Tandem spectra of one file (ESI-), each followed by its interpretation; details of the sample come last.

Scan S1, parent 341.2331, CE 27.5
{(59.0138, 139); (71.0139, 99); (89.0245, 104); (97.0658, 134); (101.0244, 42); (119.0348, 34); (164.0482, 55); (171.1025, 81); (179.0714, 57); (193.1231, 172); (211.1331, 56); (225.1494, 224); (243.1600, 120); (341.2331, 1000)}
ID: Tentatively the lipid FA 18:2;O3 methyl ester (C19H34O5, [M-H]-).
Peak assignments: 59.0138 C2H3O2-; 71.0139 C3H3O2-; 89.0245 C3H5O3-; 97.0658 C6H9O-; 101.0244 C4H5O3-; 119.0348 C4H7O4-; 164.0482 C9H8O3-•; 171.1025 C9H15O3- loss of C10H18O2; 179.0714 C10H11O3- loss of C9H22O2; 193.1231 C12H17O2- loss of C7H16O3; 225.1494 C13H21O3- loss of C6H12O2; 243.1600 C13H23O4- loss of C6H10O; 341.2331 C19H33O5- (precursor)

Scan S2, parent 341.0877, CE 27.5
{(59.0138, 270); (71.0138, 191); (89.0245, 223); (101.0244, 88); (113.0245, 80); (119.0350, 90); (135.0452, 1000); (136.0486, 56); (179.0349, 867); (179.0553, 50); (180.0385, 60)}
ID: Likely Caffeic acid 3-glucoside, O=C(O)C=Cc1ccc(O)c(OC2OC(CO)C(O)C(O)C2O)c1 or a close isomer (C15H18O9, [M-H]-). Class: Organooxygen compounds.
Peak assignments: 59.0138 C2H3O2-; 71.0138 C3H3O2-; 89.0245 C3H5O3-; 101.0244 C4H5O3-; 113.0245 C5H5O3-; 119.0350 C4H7O4-; 135.0452 C8H7O2-; 179.0349 C9H7O4- loss of C6H10O5
Possible structures for C15H18O9 [M-H]- (probability): Glucocaffeic acid, O=C(O)C=Cc1ccc(OC2OC(CO)C(O)C(O)C2O)c(O)c1: 10%; Caffeic acid hexoside, O=C(C=Cc1ccc(O)c(O)c1)OC1OC(CO)C(O)C(O)C1O: 10%; Caffeic acid 3-glucoside, O=C(O)C=Cc1ccc(O)c(OC2OC(CO)C(O)C(O)C2O)c1: 6%; not listed: 74%

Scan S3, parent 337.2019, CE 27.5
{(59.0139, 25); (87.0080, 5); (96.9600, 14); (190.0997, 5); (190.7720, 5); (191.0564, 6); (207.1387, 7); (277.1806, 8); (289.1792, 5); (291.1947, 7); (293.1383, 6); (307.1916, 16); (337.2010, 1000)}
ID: Precursor loses CH2O to 307.1916, C2H4O2 to 277.1806. Fragments with one fitting formula: 59.0139 C2H3O2-. Formula: undetermined. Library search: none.

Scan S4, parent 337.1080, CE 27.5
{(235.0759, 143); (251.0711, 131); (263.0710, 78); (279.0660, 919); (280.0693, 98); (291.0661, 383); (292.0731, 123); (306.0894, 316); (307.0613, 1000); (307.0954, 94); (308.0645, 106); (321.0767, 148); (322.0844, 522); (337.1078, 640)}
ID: Likely formula C20H18O5 ([M-H]-, ion C20H17O5-).

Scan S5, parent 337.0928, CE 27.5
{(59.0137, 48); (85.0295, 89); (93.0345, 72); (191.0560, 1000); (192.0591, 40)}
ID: [M-H]- of C16H18O8; best candidate, uncertain: O=C(C=Cc1ccc(O)cc1)OC1CC(O)(C(=O)O)CC(O)C1O. Class: Organooxygen compounds.
Peak assignments: 59.0137 C2H3O2-; 85.0295 C4H5O2-; 93.0345 C6H5O-; 191.0560 C7H11O6- loss of C9H6O2
Possible structures for C16H18O8 [M-H]- (probability): O=C(C=Cc1ccc(O)cc1)OC1CC(O)(C(=O)O)CC(O)C1O: 60%; O=C(C=Cc1ccc(O)cc1)OC1(C(=O)O)CC(O)C(O)C(O)C1: 8%; 4-P-Coumaroylquinic acid, O=C(C=Cc1ccc(O)cc1)OC1C(O)CC(O)(C(=O)O)CC1O: 3%; not listed: 29%

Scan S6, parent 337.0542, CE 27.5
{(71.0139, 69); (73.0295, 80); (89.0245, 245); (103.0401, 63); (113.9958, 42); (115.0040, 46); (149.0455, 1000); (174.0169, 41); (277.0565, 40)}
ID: Fragments with one fitting formula: 103.0401 C4H7O3-, 89.0245 C3H5O3-, 73.0295 C3H5O2-, 71.0139 C3H3O2-. Formula: undetermined. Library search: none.

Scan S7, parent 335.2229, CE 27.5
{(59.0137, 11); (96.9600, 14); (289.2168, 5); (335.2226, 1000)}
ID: Composition C20H31O4-; not identified further.

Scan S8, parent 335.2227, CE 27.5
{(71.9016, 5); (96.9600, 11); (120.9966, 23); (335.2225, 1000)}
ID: Ion formula probably C20H31O4-.

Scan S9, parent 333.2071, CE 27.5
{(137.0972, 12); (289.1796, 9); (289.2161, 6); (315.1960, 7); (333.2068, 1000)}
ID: Composition C20H29O4-; not identified further.

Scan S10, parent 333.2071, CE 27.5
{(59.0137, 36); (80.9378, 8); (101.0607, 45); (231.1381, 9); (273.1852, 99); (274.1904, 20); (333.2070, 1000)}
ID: Composition C20H29O4-; not identified further.

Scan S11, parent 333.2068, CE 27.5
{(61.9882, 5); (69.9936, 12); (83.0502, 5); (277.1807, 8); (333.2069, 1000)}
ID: Ion formula probably C20H29O4-.

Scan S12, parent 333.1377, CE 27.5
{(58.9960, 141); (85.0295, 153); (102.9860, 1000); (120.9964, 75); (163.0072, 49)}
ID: Ranked ion formulas (unconfirmed): C15H25O6S- (95% of fragment height). Under C15H25O6S-: fragment formulas: 163.0072 C5H7O4S-, 120.9964 C3H5O3S-, 102.9860 C3H3O2S-, 85.0295 C4H5O2-, 58.9960 C2H3S-. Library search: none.

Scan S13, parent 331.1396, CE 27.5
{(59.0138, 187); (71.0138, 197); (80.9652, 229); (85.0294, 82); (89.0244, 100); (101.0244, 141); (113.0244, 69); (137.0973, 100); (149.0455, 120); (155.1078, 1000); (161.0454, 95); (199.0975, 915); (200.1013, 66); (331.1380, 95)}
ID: Likely formula C15H24O8 ([M-H]-, ion C15H23O8-).
Peak assignments: 59.0138 C2H3O2-; 71.0138 C3H3O2-; 85.0294 C4H5O2-; 89.0244 C3H5O3-; 101.0244 C4H5O3-; 113.0244 C5H5O3-; 137.0973 C9H13O- loss of C6H10O7; 149.0455 C5H9O5- loss of C10H14O3; 155.1078 C9H15O2- loss of C6H8O6; 161.0454 C6H9O5- loss of C9H14O3; 199.0975 C10H15O4- loss of C5H8O4; 331.1380 C15H23O8- (precursor)

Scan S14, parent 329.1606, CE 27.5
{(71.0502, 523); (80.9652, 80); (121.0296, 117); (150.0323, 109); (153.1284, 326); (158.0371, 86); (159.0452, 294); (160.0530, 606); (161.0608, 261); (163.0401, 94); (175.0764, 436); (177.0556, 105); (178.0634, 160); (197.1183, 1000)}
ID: Likely formula C16H26O7 ([M-H]-, ion C16H25O7-).
Peak assignments: 71.0502 C4H7O-; 121.0296 C7H5O2-; 150.0323 C8H6O3-•; 153.1284 C10H17O- loss of C6H8O6; 159.0452 C10H7O2- loss of C6H18O5; 160.0530 C10H8O2-•; 161.0608 C10H9O2- loss of C6H16O5; 163.0401 C9H7O3- loss of C7H18O4; 175.0764 C11H11O2- loss of C5H14O5; 177.0556 C10H9O3- loss of C6H16O4; 178.0634 C10H10O3-•; 197.1183 C11H17O3- loss of C5H8O4

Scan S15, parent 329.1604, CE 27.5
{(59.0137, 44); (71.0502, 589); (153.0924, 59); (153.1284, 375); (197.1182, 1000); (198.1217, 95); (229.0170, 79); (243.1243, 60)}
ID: Ion formula probably C16H25O7-.
Peak assignments: 59.0137 C2H3O2-; 71.0502 C4H7O-; 153.0924 C9H13O2- loss of C7H12O5; 153.1284 C10H17O- loss of C6H8O6; 197.1182 C11H17O3- loss of C5H8O4; 243.1243 C12H19O5- loss of C4H6O2

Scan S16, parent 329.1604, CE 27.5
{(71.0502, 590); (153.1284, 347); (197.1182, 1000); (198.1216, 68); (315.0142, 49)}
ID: Ion formula probably C16H25O7-.
Peak assignments: 71.0502 C4H7O-; 153.1284 C10H17O- loss of C6H8O6; 197.1182 C11H17O3- loss of C5H8O4

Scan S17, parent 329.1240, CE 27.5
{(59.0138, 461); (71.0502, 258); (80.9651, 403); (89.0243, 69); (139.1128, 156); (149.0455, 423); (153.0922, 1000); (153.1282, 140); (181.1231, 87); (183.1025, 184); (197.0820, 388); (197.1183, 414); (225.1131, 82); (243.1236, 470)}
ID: Likely formula C15H22O8 ([M-H]-, ion C15H21O8-).
Peak assignments: 59.0138 C2H3O2-; 71.0502 C4H7O-; 89.0243 C3H5O3-; 139.1128 C9H15O- loss of C6H6O7; 149.0455 C5H9O5- loss of C10H12O3; 153.0922 C9H13O2- loss of C6H8O6; 153.1282 C10H17O- loss of C5H4O7; 181.1231 C11H17O2- loss of C4H4O6; 183.1025 C10H15O3- loss of C5H6O5; 197.0820 C10H13O4- loss of C5H8O4; 197.1183 C11H17O3- loss of C4H4O5; 225.1131 C12H17O4- loss of C3H4O4; 243.1236 C12H19O5- loss of C3H2O3

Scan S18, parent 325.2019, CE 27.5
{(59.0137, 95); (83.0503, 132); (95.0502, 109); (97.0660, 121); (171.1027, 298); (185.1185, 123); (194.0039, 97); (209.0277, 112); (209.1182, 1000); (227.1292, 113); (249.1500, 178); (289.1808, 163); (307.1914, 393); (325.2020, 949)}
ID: Tentatively the lipid FA 18:3;O3 (C18H30O5, [M-H]-).
Peak assignments: 59.0137 C2H3O2-; 83.0503 C5H7O-; 95.0502 C6H7O-; 97.0660 C6H9O-; 171.1027 C9H15O3- loss of C9H14O2; 185.1185 C10H17O3- loss of C8H12O2; 209.1182 C12H17O3- loss of C6H12O2; 227.1292 C12H19O4- loss of C6H10O; 249.1500 C15H21O3- loss of C3H8O2; 307.1914 C18H27O4- loss of H2O; 325.2020 C18H29O5- (precursor)

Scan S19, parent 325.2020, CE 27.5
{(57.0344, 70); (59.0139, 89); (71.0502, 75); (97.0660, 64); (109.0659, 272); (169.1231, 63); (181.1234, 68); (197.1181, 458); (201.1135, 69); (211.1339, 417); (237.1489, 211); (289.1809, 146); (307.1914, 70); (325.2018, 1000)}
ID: Tentatively the lipid FA 18:3;O3 (C18H30O5, [M-H]-).
Peak assignments: 57.0344 C3H5O-; 59.0139 C2H3O2-; 71.0502 C4H7O-; 97.0660 C6H9O-; 109.0659 C7H9O-; 169.1231 C10H17O2- loss of C8H12O3; 181.1234 C11H17O2- loss of C7H12O3; 197.1181 C11H17O3- loss of C7H12O2; 201.1135 C10H17O4- loss of C8H12O; 211.1339 C12H19O3- loss of C6H10O2; 289.1809 C18H25O3- loss of 2 H2O; 307.1914 C18H27O4- loss of H2O; 325.2018 C18H29O5- (precursor)

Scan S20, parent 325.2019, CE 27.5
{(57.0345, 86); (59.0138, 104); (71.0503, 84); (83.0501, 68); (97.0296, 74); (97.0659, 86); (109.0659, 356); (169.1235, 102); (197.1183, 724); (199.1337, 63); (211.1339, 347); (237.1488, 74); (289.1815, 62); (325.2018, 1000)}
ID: Tentatively the lipid FA 18:3;O3 (C18H30O5, [M-H]-).
Peak assignments: 57.0345 C3H5O-; 59.0138 C2H3O2-; 71.0503 C4H7O-; 83.0501 C5H7O-; 97.0296 C5H5O2-; 97.0659 C6H9O-; 109.0659 C7H9O-; 169.1235 C10H17O2- loss of C8H12O3; 197.1183 C11H17O3- loss of C7H12O2; 199.1337 C11H19O3- loss of C7H10O2; 211.1339 C12H19O3- loss of C6H10O2; 289.1815 C18H25O3- loss of 2 H2O; 325.2018 C18H29O5- (precursor)

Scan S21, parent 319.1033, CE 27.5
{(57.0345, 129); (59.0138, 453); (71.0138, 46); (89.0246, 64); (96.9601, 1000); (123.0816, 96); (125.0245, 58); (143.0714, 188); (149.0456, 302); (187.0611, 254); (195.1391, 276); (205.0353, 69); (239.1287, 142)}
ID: Precursor loses C5H8O4 to 187.0611, C6H8O6 to 143.0714. Fragments with one fitting formula: 143.0714 C7H11O3-, 125.0245 C6H5O3-, 123.0816 C8H11O-, 89.0246 C3H5O3-, 59.0138 C2H3O2-, 57.0345 C3H5O-. Formula: undetermined. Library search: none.

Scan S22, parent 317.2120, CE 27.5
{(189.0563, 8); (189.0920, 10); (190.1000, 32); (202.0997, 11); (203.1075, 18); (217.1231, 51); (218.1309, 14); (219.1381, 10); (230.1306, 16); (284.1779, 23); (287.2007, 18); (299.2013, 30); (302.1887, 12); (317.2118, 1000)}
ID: Composition C20H29O3-; not identified further.

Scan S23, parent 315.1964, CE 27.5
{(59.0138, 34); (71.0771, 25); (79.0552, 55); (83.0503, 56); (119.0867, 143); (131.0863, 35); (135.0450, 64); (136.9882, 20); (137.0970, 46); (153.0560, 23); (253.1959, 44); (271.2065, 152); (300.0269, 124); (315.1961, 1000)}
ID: Composition C20H27O3-; not identified further.
Peak assignments: 59.0138 C2H3O2-; 79.0552 C6H7-; 83.0503 C5H7O-; 119.0867 C9H11- loss of C11H16O3; 131.0863 C10H11- loss of C10H16O3; 135.0450 C8H7O2- loss of C12H20O; 137.0970 C9H13O- loss of C11H14O2; 153.0560 C8H9O3- loss of C12H18; 315.1961 C20H27O3- (precursor)

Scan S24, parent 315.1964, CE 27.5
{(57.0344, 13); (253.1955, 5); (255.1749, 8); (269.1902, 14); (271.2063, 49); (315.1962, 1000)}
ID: Composition C20H27O3-; not identified further.

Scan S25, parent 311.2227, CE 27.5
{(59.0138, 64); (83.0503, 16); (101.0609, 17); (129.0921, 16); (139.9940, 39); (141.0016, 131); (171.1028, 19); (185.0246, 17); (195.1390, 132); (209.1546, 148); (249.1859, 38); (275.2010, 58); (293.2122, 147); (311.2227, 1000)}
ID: Tentatively the lipid FA 18:2;O2 (C18H32O4, [M-H]-).
Peak assignments: 59.0138 C2H3O2-; 83.0503 C5H7O-; 101.0609 C5H9O2-; 129.0921 C7H13O2- loss of C11H18O2; 171.1028 C9H15O3- loss of C9H16O; 195.1390 C12H19O2- loss of C6H12O2; 209.1546 C13H21O2- loss of C5H10O2; 249.1859 C16H25O2- loss of C2H6O2; 293.2122 C18H29O3- loss of H2O; 311.2227 C18H31O4- (precursor)

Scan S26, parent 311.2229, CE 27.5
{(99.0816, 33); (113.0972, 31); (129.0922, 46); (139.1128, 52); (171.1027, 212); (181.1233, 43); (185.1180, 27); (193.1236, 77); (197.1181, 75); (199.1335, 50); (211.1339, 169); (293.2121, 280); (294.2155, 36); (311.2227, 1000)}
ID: Tentatively the lipid FA 18:2;O2 (C18H32O4, [M-H]-).
Peak assignments: 99.0816 C6H11O-; 113.0972 C7H13O- loss of C11H18O3; 129.0922 C7H13O2- loss of C11H18O2; 139.1128 C9H15O- loss of C9H16O3; 171.1027 C9H15O3- loss of C9H16O; 181.1233 C11H17O2- loss of C7H14O2; 185.1180 C10H17O3- loss of C8H14O; 193.1236 C12H17O2- loss of C6H14O2; 197.1181 C11H17O3- loss of C7H14O; 211.1339 C12H19O3- loss of C6H12O; 293.2121 C18H29O3- loss of H2O; 311.2227 C18H31O4- (precursor)

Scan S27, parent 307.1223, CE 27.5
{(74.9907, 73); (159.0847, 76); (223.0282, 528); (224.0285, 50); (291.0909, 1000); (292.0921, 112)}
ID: Ranked ion formulas (unconfirmed): C13H23O6S- (61% of fragment height); C16H20ClN2O2- (53% of fragment height). The first would be C13H24O6S as [M-H]-. Under C13H23O6S-: main product ions: 291.0909 C12H19O6S-, 223.0282 C7H11O6S-, 159.0847 C8H15OS-, 74.9907 C2H3OS-. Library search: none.

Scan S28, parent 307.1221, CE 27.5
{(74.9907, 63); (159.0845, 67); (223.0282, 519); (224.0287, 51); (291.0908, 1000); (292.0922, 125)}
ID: Ranked ion formulas (unconfirmed): C13H23O6S- (59% of fragment height); C16H20ClN2O2- (54% of fragment height). The first would be C13H24O6S as [M-H]-. Under C13H23O6S-: peaks explained: 291.0908 C12H19O6S-, 223.0282 C7H11O6S-, 159.0845 C8H15OS-, 74.9907 C2H3OS-. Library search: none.

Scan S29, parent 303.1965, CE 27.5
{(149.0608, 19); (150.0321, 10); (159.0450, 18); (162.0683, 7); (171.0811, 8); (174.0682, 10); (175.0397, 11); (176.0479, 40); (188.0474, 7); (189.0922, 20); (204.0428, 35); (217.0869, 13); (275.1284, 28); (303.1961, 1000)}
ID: Ion formula probably C19H27O3-.
Peak assignments: 149.0608 C9H9O2- loss of C10H18O; 150.0321 C8H6O3-•; 159.0450 C10H7O2- loss of C9H20O; 162.0683 C10H10O2-•; 171.0811 C12H11O- loss of C7H16O2; 174.0682 C11H10O2-•; 175.0397 C10H7O3- loss of C9H20; 176.0479 C10H8O3-•; 189.0922 C12H13O2- loss of C7H14O; 217.0869 C13H13O3- loss of C6H14; 303.1961 C19H27O3- (precursor)

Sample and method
Study organism: Helianthus annuus
Acquired on: Q Exactive
Data set: Reference metabolome of Helianthus annuus, several tissues, redundant spectra removed
